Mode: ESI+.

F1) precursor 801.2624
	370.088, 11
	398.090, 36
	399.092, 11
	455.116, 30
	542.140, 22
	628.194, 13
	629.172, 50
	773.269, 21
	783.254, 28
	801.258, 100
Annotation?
Losses from the precursor: H2O to 783.254, CO to 773.269. RT = 2.4 min

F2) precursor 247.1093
	102.054, 11 C4H8NO2+
	113.032, 13
	130.066, 22 C9H8N+
	132.044, 15 C8H6NO+
	148.079, 11
	158.060, 100 C10H8NO+ loss of C3H7NO2
	158.098, 11
	201.075, 11
	201.107, 23
	202.107, 14
Annotation?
C13H15N2O3+; most likely C13H14N2O3 as [M+H]+. No structure assigned. A better scan would help confirm this. Estimated probability 0.79. RT = 0.7 min

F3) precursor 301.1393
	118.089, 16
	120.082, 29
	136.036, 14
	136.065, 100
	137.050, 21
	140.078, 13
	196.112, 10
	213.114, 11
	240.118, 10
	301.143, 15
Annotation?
Fragments with one fitting formula: 120.082 C8H10N+. RT = 0.6 min

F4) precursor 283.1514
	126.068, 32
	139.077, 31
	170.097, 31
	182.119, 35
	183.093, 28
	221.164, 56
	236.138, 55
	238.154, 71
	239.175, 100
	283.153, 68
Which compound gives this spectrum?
Not annotated. RT = 3.7 min

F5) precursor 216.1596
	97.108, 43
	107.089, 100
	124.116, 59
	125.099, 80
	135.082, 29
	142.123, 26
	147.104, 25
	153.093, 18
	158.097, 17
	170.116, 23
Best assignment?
Best ion formula, uncertain: C11H22NO3+. Some main peaks are unassigned, so the spectrum may be mixed. RT = 4.0 min

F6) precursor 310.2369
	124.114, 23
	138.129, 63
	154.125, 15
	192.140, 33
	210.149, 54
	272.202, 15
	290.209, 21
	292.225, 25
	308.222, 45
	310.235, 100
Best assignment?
Best ion formula, uncertain: C18H32NO3+. RT = 3.7 min

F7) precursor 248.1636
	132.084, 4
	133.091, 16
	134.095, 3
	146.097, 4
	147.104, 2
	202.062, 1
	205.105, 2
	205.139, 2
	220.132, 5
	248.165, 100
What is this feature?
C15H22NO2+; most likely C15H21NO2 as [M+H]+. No structure assigned. RT = 2.7 min

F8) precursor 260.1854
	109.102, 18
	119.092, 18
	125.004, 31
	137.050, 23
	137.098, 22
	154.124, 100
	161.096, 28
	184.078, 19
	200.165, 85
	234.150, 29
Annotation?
Losses from the precursor: C2H4O2 to 200.165. Fragments with one fitting formula: 109.102 C8H13+. RT = 3.4 min

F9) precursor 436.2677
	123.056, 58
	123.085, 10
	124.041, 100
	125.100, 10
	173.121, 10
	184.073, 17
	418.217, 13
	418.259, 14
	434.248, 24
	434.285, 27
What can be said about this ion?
Losses from the precursor: H2O to 418.259. RT = 4.1 min

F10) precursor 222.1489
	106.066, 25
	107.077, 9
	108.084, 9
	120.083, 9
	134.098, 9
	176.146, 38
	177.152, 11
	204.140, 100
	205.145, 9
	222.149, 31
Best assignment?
Best ion formula, uncertain: C13H20NO2+. RT = 2.7 min

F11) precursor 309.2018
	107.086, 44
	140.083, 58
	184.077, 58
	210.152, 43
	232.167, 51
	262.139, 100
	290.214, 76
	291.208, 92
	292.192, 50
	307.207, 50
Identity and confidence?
Fragments with one fitting formula: 107.086 C8H11+. RT = 3.7 min

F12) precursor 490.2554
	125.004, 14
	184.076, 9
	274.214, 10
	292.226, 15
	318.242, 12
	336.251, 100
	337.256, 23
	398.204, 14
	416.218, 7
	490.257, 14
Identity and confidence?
Best ion formula, uncertain: C25H36N3O7+. This ion alone may not settle the call. RT = 3.6 min

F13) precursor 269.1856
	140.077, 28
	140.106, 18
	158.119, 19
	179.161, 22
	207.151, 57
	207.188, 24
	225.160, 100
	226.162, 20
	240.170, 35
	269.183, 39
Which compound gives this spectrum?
Best ion formula, uncertain: C14H25N2O3+. RT = 3.1 min

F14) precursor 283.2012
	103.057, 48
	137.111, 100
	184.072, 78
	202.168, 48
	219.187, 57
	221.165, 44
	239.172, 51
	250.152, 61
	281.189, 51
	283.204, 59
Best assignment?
Losses from the precursor: CH2O2 + H2O to 219.187. RT = 3.1 min

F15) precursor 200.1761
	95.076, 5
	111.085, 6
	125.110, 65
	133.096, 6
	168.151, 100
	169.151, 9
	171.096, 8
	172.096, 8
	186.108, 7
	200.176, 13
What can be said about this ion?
Losses from the precursor: CH4O to 168.151. RT = 3.1 min

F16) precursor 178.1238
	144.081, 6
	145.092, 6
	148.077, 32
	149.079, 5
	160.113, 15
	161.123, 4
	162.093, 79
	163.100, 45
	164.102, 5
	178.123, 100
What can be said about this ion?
Losses from the precursor: H2O to 160.113. RT = 3.8 min

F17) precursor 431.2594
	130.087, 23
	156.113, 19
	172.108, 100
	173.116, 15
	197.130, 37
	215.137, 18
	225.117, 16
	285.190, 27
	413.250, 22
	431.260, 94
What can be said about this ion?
Losses from the precursor: H2O to 413.250. RT = 2.5 min

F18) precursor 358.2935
	140.109, 9
	170.157, 11
	236.205, 15
	252.198, 9
	282.240, 100 C17H32NO2+ loss of C3H8O2
	283.244, 18
	295.238, 9
	324.233, 8
	340.286, 57 C20H38NO3+ loss of H2O
	341.289, 11
Identity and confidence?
Best ion formula, uncertain: C20H40NO4+. Estimated probability 0.81. RT = 4.1 min

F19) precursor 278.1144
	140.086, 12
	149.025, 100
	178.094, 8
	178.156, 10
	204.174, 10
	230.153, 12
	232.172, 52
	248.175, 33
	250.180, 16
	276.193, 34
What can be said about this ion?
Best ion formula, uncertain: C16H17NNaO2+. This ion alone may not settle the call. RT = 4.1 min

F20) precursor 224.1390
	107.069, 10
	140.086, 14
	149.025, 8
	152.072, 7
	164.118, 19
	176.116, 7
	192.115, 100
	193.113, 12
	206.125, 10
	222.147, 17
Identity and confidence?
Best ion formula, uncertain: C11H18N3O2+. This spectrum alone may not be enough to confirm it. RT = 2.5 min

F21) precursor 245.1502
	95.088, 14
	121.104, 23
	123.082, 19
	138.091, 17 C8H12NO+
	140.108, 53 C8H14NO+
	158.118, 23 C8H16NO2+ loss of C3H5NO2
	166.125, 28
	184.131, 37
	209.130, 100 C11H17N2O2+ loss of 2 H2O
	210.131, 13
Identity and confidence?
Best ion formula, uncertain: C11H21N2O4+. A better scan would help confirm this. Estimated probability 0.82. RT = 2.9 min

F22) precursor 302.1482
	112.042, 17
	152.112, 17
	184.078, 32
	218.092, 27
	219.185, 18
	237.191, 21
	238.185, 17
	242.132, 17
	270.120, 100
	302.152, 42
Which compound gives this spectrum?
Best ion formula, uncertain: C16H20N3O3+. This ion alone may not settle the call. Some main peaks are unassigned, so the spectrum may be mixed. RT = 3.1 min

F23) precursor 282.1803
	126.069, 23
	138.067, 26
	139.076, 41 C8H11O2+
	163.078, 23
	166.124, 30 C10H16NO+
	194.118, 36 C11H16NO2+ loss of C3H8N2O
	208.145, 38 C11H18N3O+ loss of C3H6O2
	219.112, 19 C12H15N2O2+ loss of C2H9NO
	236.140, 100 C12H18N3O2+ loss of C2H6O
	250.155, 32 C13H20N3O2+ loss of CH4O
Annotation?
C14H24N3O3+; most likely C14H23N3O3 as [M+H]+. No structure assigned. A better scan would help confirm this. Estimated probability 0.77. RT = 3.7 min

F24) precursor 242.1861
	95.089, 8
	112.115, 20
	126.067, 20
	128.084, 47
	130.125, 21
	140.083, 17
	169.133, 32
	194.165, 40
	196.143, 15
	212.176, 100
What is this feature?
Losses from the precursor: CH2O to 212.176, C2H6O to 196.143. Ranked ion formulas (unconfirmed): C12H24N3O2+ 0.28. RT = 3.3 min

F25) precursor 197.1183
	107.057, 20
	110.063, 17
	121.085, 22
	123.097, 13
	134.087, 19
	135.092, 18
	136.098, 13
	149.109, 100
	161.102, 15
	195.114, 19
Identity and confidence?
Fragments with one fitting formula: 121.085 C5H13O3+. RT = 3.0 min

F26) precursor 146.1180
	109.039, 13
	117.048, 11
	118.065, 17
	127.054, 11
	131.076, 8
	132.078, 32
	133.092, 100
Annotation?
Best ion formula, uncertain: C7H16NO2+. Some main peaks are unassigned, so the spectrum may be mixed. RT = 0.8 min

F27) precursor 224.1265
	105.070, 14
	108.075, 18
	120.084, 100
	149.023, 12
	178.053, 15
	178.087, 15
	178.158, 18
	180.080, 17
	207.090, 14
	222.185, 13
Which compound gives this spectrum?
Fragments with one fitting formula: 105.070 C8H9+. RT = 3.6 min

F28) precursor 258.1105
	98.988, 22
	104.109, 63
	125.002, 100
	140.083, 11
	167.070, 5
	182.093, 15 C6H17NO3P+ loss of C2H4O3
	184.075, 75
	185.076, 7
	186.081, 7
	258.109, 8 C8H21NO6P+ (precursor)
Which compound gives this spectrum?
Ion formula C8H21NO6P+; adduct and structure open. A better scan would help confirm this. Estimated probability 0.94. RT = 0.8 min

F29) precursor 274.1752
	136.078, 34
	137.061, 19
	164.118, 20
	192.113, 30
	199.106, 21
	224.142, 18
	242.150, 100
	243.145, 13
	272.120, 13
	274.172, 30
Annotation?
Losses from the precursor: CH4O to 242.150. RT = 2.2 min

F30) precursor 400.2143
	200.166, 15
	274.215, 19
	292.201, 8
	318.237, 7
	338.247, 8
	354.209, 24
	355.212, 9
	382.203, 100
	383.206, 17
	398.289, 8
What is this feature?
Losses from the precursor: H2O to 382.203, CH2O2 to 354.209. Ranked ion formulas (unconfirmed): C23H30NO5+ 0.60. The first would be C23H29NO5 as [M+H]+. If C23H30NO5+: fragments: 382.203 C23H28NO4+, 354.209 C22H28NO3+, 200.166 C11H22NO2+. RT = 3.8 min

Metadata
Source given for the study: animalia
MS platform: maXis
Preparation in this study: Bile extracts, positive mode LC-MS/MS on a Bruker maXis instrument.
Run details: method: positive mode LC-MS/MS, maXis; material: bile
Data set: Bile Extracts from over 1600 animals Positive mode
